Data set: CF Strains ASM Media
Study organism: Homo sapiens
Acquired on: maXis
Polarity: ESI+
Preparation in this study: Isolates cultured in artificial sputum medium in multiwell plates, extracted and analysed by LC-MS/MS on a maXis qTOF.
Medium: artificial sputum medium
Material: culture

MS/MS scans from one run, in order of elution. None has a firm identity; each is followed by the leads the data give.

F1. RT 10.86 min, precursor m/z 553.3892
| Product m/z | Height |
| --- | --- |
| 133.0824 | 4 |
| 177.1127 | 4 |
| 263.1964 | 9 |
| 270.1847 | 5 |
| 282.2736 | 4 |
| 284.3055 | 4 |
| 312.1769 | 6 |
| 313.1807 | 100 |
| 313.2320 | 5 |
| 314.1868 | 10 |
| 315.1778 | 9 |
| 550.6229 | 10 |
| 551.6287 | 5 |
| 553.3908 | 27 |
[M+Na]+ of C33H54O5; a weak lead is vitamin e succinate, Cc1c(C)c2c(c(C)c1OC(=O)CCC(=O)O)CCC(C)(CCCC(C)CCCC(C)CCCC(C)C)O2 or something close to it. A better scan would help confirm this.
Assigned peaks: 553.3908 = precursor; 313.1807 = C20H25O3+; 263.1964 = C15H28NaO2+
Chance of each structure for C33H54O5 [M+Na]+: vitamin e succinate, Cc1c(C)c2c(c(C)c1OC(=O)CCC(=O)O)CCC(C)(CCCC(C)CCCC(C)CCCC(C)C)O2 0.52; none of these 0.48

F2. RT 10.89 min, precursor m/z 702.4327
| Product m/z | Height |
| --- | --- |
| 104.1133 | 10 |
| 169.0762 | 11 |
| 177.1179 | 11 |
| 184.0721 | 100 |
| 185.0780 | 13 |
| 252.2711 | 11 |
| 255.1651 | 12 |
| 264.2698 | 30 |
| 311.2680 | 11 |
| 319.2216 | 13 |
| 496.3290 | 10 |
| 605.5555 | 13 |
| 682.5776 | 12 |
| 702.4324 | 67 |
Tentatively the lipid PS 30:3 (C36H64NO10P, [M+H]+). A better scan would help confirm this.
Assigned peaks: 702.4324 = precursor; 496.3290 = C27H46NO7+; 264.2698 = C18H34N+; 184.0721 = C5H15NO4P+

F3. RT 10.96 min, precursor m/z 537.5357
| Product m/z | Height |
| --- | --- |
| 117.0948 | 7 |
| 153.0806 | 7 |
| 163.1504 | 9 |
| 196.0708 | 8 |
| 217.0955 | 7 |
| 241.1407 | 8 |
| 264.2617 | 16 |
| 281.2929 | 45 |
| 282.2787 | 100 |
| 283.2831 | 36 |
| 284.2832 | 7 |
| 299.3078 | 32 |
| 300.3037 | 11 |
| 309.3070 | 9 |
Likely formula C34H68N2O2 ([M+H]+, ion C34H69N2O2+).
Assigned peaks: 299.3078 = C18H39N2O+; 282.2787 = C18H36NO+; 281.2929 = C18H37N2+
Chance of each structure for C34H68N2O2 [M+H]+: N-[2-(hexadecanoylamino)ethyl]hexadecanamide, CCCCCCCCCCCCCCCC(=O)NCCNC(=O)CCCCCCCCCCCCCCC 0.20; none of these 0.80

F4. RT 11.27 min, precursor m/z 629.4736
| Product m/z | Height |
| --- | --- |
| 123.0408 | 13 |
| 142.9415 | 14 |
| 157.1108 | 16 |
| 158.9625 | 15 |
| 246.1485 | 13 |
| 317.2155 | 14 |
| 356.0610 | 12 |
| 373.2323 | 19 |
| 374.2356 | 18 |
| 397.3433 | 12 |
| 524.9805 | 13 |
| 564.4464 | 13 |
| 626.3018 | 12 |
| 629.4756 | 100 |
Tentative composition C37H66NaO6+. A better scan would help confirm this.

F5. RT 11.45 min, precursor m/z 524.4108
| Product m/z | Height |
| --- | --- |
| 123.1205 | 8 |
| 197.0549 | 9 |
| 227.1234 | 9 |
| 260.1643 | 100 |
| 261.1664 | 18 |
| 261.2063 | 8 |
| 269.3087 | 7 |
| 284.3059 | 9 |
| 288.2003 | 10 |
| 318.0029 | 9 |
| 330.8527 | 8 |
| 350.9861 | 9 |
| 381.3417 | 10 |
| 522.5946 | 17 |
Tentative composition C34H54NO3+.
Assigned peaks: 260.1643 = C16H22NO2+

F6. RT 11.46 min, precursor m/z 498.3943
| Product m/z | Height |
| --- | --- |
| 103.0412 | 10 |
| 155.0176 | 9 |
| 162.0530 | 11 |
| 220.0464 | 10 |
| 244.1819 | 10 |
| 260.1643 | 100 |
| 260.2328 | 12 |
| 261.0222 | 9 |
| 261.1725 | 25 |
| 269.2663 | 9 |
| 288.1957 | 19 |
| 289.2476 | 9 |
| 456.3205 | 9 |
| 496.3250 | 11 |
Tentative composition C32H52NO3+.
Assigned peaks: 288.1957 = C18H26NO2+; 260.1643 = C16H22NO2+

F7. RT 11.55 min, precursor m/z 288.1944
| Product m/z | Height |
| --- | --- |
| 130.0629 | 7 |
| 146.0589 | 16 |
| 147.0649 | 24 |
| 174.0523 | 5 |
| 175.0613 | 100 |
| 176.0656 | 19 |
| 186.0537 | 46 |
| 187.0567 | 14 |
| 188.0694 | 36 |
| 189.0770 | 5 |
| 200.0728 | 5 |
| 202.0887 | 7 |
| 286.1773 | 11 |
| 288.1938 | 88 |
Ion formula C18H26NO2+; adduct and structure open. A better scan would help confirm this.

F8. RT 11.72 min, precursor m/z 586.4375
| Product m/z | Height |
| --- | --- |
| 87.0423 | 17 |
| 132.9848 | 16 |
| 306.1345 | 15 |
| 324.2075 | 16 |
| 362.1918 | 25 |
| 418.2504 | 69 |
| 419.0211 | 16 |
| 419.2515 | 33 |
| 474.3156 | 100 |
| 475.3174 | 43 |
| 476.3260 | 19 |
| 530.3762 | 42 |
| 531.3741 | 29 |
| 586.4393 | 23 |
Tentative composition C38H56N3O2+.
Assigned peaks: 586.4393 = precursor; 530.3762 = C34H48N3O2+ (loss of C4H8); 476.3260 = C30H42N3O2+; 474.3156 = C30H40N3O2+; 418.2504 = C26H32N3O2+; 324.2075 = C20H26N3O+

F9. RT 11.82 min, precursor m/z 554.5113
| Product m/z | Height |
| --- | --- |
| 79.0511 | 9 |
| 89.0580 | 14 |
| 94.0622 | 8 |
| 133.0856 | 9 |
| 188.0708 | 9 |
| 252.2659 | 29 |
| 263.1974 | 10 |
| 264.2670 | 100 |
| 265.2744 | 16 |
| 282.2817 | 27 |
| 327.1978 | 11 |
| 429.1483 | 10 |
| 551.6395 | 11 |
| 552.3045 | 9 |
Likely the lipid Cer 34:1;O3 (C34H67NO4, [M+H]+).
Assigned peaks: 264.2670 = C18H34N+

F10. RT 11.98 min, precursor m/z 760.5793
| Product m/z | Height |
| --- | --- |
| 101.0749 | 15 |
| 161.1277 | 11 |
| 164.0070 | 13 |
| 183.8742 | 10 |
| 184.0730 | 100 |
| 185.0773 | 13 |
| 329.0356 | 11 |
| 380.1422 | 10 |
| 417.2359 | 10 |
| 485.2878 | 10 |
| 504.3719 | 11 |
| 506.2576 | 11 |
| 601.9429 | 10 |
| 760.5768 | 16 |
Tentative composition C42H83NO8P+. A better scan would help confirm this.

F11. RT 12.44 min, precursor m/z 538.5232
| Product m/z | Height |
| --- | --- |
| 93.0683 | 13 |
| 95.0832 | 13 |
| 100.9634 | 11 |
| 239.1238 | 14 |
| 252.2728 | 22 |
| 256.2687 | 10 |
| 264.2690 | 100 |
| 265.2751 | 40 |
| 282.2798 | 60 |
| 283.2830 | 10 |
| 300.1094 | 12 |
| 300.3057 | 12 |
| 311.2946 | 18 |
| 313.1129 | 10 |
Tentatively the lipid Cer 34:1;O2 (C34H67NO3, [M+H]+).
Assigned peaks: 311.2946 = C20H39O2+; 282.2798 = C18H36NO+; 264.2690 = C18H34N+

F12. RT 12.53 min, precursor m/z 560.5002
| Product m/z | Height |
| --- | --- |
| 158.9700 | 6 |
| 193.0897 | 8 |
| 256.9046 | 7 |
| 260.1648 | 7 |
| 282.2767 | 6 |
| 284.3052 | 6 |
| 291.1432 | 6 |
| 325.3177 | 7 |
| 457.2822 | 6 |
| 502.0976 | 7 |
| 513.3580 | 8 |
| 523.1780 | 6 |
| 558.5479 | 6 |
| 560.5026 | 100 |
Ion formula C34H67NNaO3+; adduct and structure open. Another ion of the same compound would help confirm this.

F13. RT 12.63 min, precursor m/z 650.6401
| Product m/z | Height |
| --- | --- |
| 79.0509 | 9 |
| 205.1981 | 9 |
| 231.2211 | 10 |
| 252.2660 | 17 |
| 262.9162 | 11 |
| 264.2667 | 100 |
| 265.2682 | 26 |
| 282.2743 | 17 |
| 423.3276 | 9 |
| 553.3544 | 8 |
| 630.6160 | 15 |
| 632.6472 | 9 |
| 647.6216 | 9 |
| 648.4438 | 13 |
Tentatively the lipid Cer 42:1;O2 (C42H83NO3, [M+H]+).
Assigned peaks: 264.2667 = C18H34N+

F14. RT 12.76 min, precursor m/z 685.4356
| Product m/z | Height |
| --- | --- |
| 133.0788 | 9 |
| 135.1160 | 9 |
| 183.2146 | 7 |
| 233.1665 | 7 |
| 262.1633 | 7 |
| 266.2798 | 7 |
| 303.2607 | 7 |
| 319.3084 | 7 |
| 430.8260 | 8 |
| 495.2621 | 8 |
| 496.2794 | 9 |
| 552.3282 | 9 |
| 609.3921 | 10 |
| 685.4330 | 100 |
Ion formula C42H63NaO4P+; adduct and structure open. Another ion of the same compound would help confirm this.

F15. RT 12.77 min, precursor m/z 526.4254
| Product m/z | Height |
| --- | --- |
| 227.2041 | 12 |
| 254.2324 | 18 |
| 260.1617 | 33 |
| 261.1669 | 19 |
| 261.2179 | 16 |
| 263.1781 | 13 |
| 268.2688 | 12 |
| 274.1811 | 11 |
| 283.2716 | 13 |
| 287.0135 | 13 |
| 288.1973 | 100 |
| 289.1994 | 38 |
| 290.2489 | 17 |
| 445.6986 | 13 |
Tentative composition C34H56NO3+. A better scan would help confirm this. Some main peaks are unassigned, so the spectrum may be mixed.

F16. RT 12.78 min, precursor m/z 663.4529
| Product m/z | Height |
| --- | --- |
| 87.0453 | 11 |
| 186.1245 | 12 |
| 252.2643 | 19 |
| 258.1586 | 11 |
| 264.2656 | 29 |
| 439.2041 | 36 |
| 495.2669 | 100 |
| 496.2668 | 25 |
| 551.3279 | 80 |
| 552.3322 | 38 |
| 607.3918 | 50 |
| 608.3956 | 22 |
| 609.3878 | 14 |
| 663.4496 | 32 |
[M+H]+ of C42H63O4P; a weak lead is Tris(2,4-di-tert-butylphenyl)phosphate, CC(C)(C)c1ccc(OP(=O)(Oc2ccc(C(C)(C)C)cc2C(C)(C)C)Oc2ccc(C(C)(C)C)cc2C(C)(C)C)c(C(C)(C)C)c1 or something close to it. Class: Organic phosphoric acids and derivatives.
Assigned peaks: 663.4496 = precursor; 607.3918 = C38H56O4P+ (loss of C4H8); 551.3279 = C34H48O4P+; 495.2669 = C30H40O4P+; 439.2041 = C26H32O4P+
Chance of each structure for C42H63O4P [M+H]+: Tris(2,4-di-tert-butylphenyl)phosphate, CC(C)(C)c1ccc(OP(=O)(Oc2ccc(C(C)(C)C)cc2C(C)(C)C)Oc2ccc(C(C)(C)C)cc2C(C)(C)C)c(C(C)(C)C)c1 0.43; tris(2,6-ditert-butylphenyl) phosphate, CC(C)(C)c1cccc(C(C)(C)C)c1OP(=O)(Oc1c(C(C)(C)C)cccc1C(C)(C)C)Oc1c(C(C)(C)C)cccc1C(C)(C)C 0.05; tris(2,5-ditert-butylphenyl) phosphate, CC(C)(C)c1ccc(C(C)(C)C)c(OP(=O)(Oc2cc(C(C)(C)C)ccc2C(C)(C)C)Oc2cc(C(C)(C)C)ccc2C(C)(C)C)c1 0.03; none of these 0.49

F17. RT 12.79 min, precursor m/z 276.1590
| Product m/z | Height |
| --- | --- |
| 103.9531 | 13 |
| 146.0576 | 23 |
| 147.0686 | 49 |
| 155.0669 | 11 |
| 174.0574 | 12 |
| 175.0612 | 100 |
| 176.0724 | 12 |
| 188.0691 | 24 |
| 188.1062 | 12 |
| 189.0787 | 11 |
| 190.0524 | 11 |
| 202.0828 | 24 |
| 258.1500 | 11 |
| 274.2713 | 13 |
Likely formula C16H21NO3 ([M+H]+, ion C16H22NO3+).

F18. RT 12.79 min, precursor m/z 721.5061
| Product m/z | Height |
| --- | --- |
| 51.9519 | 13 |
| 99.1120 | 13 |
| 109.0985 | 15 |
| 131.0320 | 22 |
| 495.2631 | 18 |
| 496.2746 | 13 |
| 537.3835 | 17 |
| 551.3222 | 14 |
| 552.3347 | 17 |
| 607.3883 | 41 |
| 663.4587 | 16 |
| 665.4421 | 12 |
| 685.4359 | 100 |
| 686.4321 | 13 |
Tentative composition C44H70N2O4P+. Another ion of the same compound would help confirm this.

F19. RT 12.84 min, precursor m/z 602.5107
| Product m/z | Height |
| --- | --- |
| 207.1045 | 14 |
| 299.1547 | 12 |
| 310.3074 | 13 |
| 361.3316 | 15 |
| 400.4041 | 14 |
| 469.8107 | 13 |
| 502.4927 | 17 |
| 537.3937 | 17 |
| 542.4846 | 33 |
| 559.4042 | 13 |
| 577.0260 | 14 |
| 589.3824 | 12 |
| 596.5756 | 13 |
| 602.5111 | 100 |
Tentative composition C36H69NNaO4+. Another ion of the same compound would help confirm this.

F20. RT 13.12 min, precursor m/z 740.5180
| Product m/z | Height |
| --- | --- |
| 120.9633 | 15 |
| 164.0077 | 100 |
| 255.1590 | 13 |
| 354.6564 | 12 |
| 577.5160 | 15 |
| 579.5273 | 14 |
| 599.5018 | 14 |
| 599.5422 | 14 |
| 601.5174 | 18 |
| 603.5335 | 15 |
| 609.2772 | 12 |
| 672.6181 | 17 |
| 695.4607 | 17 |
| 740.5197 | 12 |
Tentative composition C39H76NNaO8P+. A better scan would help confirm this.
Assigned peaks: 740.5197 = precursor; 695.4607 = C37H69NaO8P+ (loss of C2H7N); 603.5335 = C37H72NaO4+; 601.5174 = C37H70NaO4+; 599.5018 = C37H68NaO4+; 164.0077 = C2H8NNaO4P+

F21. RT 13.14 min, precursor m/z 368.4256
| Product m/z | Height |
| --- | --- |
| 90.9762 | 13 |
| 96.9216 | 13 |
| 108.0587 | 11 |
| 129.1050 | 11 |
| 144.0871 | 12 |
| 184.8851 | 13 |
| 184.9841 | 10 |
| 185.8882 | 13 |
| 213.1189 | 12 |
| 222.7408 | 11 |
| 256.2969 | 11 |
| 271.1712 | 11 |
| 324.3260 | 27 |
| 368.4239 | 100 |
Tentative composition C25H54N+. A better scan would help confirm this. Some main peaks are unassigned, so the spectrum may be mixed.

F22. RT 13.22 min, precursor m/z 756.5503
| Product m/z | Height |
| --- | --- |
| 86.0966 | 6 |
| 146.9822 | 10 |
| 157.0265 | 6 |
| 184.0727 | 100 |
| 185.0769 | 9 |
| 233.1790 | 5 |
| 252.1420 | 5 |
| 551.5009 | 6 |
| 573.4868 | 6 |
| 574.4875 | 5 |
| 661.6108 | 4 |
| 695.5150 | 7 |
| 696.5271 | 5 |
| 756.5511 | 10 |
Likely the lipid PC 34:3 (C42H78NO8P, [M+H]+).
Assigned peaks: 756.5511 = precursor; 696.5271 = C40H75NO6P+ (loss of C2H4O2); 573.4868 = C37H65O4+; 551.5009 = C35H67O4+; 184.0727 = C5H15NO4P+; 157.0265 = C3H10O5P+; 86.0966 = C5H12N+

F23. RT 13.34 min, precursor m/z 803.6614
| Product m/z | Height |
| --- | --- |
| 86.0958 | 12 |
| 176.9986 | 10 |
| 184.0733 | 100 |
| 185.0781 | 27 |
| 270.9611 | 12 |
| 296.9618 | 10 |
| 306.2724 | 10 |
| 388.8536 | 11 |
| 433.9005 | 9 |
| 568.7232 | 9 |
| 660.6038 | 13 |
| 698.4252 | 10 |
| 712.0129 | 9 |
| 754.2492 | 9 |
Tentative composition C45H92N2O7P+.
Assigned peaks: 660.6038 = C39H83NO4P+; 184.0733 = C5H15NO4P+; 86.0958 = C5H12N+

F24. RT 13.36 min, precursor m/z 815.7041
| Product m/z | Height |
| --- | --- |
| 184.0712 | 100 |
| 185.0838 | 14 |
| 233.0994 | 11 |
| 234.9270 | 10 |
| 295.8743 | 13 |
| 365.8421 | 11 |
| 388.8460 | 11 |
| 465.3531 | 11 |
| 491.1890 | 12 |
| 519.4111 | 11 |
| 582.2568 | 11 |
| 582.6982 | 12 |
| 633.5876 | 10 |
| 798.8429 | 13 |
Tentative composition C47H96N2O6P+.
